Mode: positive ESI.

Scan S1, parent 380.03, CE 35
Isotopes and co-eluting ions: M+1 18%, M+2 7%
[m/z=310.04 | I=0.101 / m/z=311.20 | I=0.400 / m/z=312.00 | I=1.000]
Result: Likely inorganic or metal-containing ion. This scan alone may not settle the call. (p = 0.78). Retention 14.0 min.

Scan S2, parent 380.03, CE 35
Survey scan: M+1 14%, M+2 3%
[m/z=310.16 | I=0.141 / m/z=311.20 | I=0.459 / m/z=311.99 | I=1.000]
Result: Likely inorganic or metal-containing ion. This scan alone may not settle the call. (p = 0.78). Retention 14.1 min.

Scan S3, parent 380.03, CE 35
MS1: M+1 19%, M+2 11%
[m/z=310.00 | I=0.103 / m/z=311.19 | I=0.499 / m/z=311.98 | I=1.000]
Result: Likely inorganic or metal-containing ion. This scan alone may not settle the call. (p = 0.78). Retention 14.1 min.

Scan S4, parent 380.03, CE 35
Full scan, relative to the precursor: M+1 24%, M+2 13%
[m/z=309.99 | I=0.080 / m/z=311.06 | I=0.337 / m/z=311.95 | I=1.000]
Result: Likely inorganic or metal-containing ion. This scan alone may not settle the call. (p = 0.78). Retention 14.1 min.

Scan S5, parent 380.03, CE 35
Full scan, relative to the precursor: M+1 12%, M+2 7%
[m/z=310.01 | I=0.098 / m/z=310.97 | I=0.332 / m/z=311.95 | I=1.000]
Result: Likely inorganic or metal-containing ion. (p = 0.80). Retention 14.2 min.

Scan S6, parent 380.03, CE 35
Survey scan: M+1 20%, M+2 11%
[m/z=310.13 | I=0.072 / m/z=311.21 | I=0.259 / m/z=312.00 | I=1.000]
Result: Likely inorganic or metal-containing ion. This scan alone may not settle the call. (p = 0.78). Retention 14.2 min.

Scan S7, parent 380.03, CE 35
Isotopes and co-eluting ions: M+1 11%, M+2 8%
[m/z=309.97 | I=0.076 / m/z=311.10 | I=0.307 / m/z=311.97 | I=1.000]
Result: Likely inorganic or metal-containing ion. This scan alone may not settle the call. (p = 0.78). Retention 14.2 min.

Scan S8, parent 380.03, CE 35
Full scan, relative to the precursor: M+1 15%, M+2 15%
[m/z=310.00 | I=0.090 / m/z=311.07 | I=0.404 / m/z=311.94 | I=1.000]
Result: Likely inorganic or metal-containing ion. This scan alone may not settle the call. (p = 0.78). Retention 14.3 min.

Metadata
Species named by the depositors: Spinacia oleracea
Instrument: LTQ-FT (Thermo Fisher Scientific)
Sample: organism: Spinacia oleracea; cultivar: Nihon; tissue: leaf; treatment: UV cut film
